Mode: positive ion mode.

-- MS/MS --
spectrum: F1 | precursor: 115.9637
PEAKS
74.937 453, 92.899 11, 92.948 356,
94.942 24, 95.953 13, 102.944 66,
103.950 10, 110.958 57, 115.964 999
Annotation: Likely inorganic or metal-containing ion. Eluted at 11.1 min.

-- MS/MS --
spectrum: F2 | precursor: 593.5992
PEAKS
90.976 34, 116.995 37, 140.049 42,
226.954 48, 282.283 47, 303.997 35,
309.326 149 (C20H41N2+), 310.311 999 (C20H40NO+), 311.318 233,
327.341 127, 369.895 47, 422.968 37,
590.399 136, 590.734 115, 591.389 46,
591.509 35, 591.634 37, 593.596 292 (C38H77N2O2+ (precursor))
Annotation: [M+H]+ of C38H76N2O2; a weak lead is CCCCCCCCCCCCCCCCCC(=O)NCCNC(=O)CCCCCCCCCCCCCCCCC or something close to it. A better scan would help confirm this. Eluted at 10.8 min.
Candidates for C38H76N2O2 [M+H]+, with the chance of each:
CCCCCCCCCCCCCCCCCC(=O)NCCNC(=O)CCCCCCCCCCCCCCCCC 62%
CC(C)CCCCCCCCCCCCCCC(=O)NCCNC(=O)CCCCCCCCCCCCCCC(C)C 7%
something else 31%

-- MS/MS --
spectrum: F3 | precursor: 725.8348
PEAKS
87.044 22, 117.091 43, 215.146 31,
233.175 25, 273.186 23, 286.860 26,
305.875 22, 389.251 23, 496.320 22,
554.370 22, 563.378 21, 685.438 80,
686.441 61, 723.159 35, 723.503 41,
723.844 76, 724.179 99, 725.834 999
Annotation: Fragments with one fitting formula: 117.091 C6H13O2+, 87.044 C4H7O2+. No formula scored well. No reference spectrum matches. Eluted at 10.8 min.

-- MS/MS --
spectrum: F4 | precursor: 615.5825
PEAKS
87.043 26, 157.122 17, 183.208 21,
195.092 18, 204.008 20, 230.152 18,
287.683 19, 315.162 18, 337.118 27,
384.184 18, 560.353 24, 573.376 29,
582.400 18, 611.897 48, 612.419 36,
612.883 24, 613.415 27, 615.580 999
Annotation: Best ion formula, uncertain: C38H76N2NaO2+. Another ion of the same compound would help confirm this. Eluted at 10.8 min.

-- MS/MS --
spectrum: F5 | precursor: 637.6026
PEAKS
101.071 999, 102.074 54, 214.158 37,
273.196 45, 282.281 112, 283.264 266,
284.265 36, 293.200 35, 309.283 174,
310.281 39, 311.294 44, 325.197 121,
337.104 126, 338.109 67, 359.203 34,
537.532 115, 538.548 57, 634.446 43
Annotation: Likely inorganic or metal-containing ion. A better scan would help confirm this. Eluted at 10.5 min.

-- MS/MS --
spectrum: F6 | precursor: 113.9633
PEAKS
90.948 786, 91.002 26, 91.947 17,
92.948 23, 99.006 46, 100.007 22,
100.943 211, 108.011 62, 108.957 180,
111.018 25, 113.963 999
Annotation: Likely inorganic or metal-containing ion. Eluted at 11.1 min.

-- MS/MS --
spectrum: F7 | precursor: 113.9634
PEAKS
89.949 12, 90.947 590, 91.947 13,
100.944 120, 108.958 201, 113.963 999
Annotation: Likely inorganic or metal-containing ion. Eluted at 11.2 min.

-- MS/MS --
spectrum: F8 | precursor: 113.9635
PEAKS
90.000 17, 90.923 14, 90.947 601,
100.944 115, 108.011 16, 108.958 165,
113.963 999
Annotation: Likely inorganic or metal-containing ion. Eluted at 11.1 min.

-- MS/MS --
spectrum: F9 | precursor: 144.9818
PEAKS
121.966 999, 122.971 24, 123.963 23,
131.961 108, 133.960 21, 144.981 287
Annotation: Likely inorganic or metal-containing ion. Eluted at 11.0 min.

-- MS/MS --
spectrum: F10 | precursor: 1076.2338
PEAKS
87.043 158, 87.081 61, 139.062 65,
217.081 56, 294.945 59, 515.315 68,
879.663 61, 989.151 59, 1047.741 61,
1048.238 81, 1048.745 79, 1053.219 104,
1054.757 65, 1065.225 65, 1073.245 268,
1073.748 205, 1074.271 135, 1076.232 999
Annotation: Mass differences fit CO to 1048.238. Fragments with one fitting formula: 87.081 C5H11O+. No formula scored well. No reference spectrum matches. Eluted at 10.7 min.

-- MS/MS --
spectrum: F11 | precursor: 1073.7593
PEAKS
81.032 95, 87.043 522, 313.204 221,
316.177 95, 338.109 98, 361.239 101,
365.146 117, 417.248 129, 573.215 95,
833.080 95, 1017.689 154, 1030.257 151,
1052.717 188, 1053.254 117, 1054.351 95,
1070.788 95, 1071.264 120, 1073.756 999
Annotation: Fragments with one fitting formula: 87.043 C4H7O2+. No formula scored well. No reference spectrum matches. Eluted at 10.7 min.

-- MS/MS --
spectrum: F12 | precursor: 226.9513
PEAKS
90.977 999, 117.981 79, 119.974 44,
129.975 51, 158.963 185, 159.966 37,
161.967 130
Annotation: Likely inorganic or metal-containing ion. Eluted at 10.7 min.

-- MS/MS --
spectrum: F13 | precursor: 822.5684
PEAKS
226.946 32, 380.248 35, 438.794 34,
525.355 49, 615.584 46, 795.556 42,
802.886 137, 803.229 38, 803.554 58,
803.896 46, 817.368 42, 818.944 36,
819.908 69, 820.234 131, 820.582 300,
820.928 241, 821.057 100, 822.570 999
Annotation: Mass differences fit HCN to 795.556. No formula scored well. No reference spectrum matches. Eluted at 10.9 min.

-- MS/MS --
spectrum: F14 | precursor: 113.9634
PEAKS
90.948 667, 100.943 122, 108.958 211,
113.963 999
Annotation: Likely inorganic or metal-containing ion. Eluted at 11.1 min.

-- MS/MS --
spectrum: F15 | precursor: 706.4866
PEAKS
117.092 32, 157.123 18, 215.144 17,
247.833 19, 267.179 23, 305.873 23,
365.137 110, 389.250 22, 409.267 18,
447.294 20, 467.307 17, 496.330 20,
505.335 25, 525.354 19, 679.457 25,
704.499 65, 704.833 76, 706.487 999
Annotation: Fragments with one fitting formula: 157.123 C9H17O2+. No formula scored well. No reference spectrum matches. Eluted at 10.6 min.

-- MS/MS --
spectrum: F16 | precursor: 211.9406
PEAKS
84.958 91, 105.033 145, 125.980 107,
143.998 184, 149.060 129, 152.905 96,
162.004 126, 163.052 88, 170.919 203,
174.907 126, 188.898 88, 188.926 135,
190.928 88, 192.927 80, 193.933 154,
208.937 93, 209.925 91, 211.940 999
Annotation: Likely inorganic or metal-containing ion. Eluted at 11.1 min.

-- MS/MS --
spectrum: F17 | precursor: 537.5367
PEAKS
254.252 23, 281.296 220 (C18H37N2+), 282.280 999 (C18H36NO+),
283.283 152, 284.287 33, 299.306 257 (C18H39N2O+),
300.310 49, 537.537 982 (C34H69N2O2+ (precursor))
Annotation: [M+H]+ of C34H68N2O2; a weak lead is N-[2-(hexadecanoylamino)ethyl]hexadecanamide, CCCCCCCCCCCCCCCC(=O)NCCNC(=O)CCCCCCCCCCCCCCC or something close to it. Likely class: Fatty Acyls. Eluted at 10.5 min.
Candidates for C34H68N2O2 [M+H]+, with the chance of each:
N-[2-(hexadecanoylamino)ethyl]hexadecanamide, CCCCCCCCCCCCCCCC(=O)NCCNC(=O)CCCCCCCCCCCCCCC 68%
something else 32%

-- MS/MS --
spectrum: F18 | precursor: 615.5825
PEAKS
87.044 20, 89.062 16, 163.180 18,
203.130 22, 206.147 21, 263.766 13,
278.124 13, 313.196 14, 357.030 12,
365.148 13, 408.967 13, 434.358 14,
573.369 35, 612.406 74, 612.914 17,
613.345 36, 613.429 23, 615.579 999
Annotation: Best ion formula, uncertain: C38H76N2NaO2+. Another ion of the same compound would help confirm this. Eluted at 10.8 min.

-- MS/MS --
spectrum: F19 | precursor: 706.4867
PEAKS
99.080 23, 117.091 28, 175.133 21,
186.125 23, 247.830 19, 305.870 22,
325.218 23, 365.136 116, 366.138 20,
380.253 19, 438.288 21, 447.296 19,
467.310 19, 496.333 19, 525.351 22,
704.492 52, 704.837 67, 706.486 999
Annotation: Fragments with one fitting formula: 117.091 C6H13O2+. No formula scored well. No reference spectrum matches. Eluted at 10.6 min.

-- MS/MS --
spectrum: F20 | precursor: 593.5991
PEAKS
142.942 28, 226.954 34, 269.242 43,
282.284 48, 309.330 181, 310.243 60,
310.311 999 (C20H40NO+), 311.315 170, 312.318 28,
326.815 32, 327.310 34, 327.338 95 (C20H43N2O+),
328.337 60, 338.343 32, 365.132 29,
590.432 69, 591.507 37, 593.598 508 (C38H77N2O2+ (precursor))
Annotation: [M+H]+ of C38H76N2O2; a weak lead is CCCCCCCCCCCCCCCCCC(=O)NCCNC(=O)CCCCCCCCCCCCCCCCC or something close to it. A better scan would help confirm this. Eluted at 10.9 min.
Candidates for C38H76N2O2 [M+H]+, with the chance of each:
CCCCCCCCCCCCCCCCCC(=O)NCCNC(=O)CCCCCCCCCCCCCCCCC 63%
CC(C)CCCCCCCCCCCCCCC(=O)NCCNC(=O)CCCCCCCCCCCCCCC(C)C 4%
something else 33%

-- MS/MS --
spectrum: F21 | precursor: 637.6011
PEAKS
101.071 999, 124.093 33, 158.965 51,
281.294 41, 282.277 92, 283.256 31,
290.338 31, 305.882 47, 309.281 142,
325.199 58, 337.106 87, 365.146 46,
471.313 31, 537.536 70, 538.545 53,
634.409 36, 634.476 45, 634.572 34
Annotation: Likely inorganic or metal-containing ion. A better scan would help confirm this. Eluted at 10.5 min.

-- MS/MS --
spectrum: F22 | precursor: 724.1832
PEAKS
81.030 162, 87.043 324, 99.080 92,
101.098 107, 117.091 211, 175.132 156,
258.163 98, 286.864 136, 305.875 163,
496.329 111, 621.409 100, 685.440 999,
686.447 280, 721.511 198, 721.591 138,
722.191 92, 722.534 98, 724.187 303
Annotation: Fragments with one fitting formula: 117.091 C6H13O2+, 87.043 C4H7O2+. No formula scored well. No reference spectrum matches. Eluted at 10.8 min.

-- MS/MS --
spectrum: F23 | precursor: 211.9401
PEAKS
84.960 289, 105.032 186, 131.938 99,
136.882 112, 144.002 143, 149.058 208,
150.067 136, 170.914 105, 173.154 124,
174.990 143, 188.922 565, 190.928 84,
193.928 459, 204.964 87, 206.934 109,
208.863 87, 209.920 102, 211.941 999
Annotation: Likely inorganic or metal-containing ion. Eluted at 11.1 min.

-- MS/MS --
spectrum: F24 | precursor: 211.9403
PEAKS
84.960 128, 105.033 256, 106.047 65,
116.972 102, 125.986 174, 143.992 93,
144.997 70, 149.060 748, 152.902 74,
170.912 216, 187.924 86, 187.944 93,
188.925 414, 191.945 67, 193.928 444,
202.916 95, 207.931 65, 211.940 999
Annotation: Best ion formula, uncertain: C3H3NO6PS+. A better scan would help confirm this. Some main peaks are unassigned, so the spectrum may be mixed. Eluted at 11.2 min.

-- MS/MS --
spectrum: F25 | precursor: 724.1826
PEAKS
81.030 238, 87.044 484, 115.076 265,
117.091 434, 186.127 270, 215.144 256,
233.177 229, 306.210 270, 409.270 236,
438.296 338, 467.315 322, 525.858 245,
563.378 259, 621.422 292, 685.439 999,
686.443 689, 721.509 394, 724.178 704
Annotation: Fragments with one fitting formula: 117.091 C6H13O2+, 87.044 C4H7O2+. No formula scored well. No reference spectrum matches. Eluted at 10.8 min.

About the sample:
Organism: Homo sapiens
Acquired on: maXis
Sample: material: feces
Dataset: Danone fermentation study
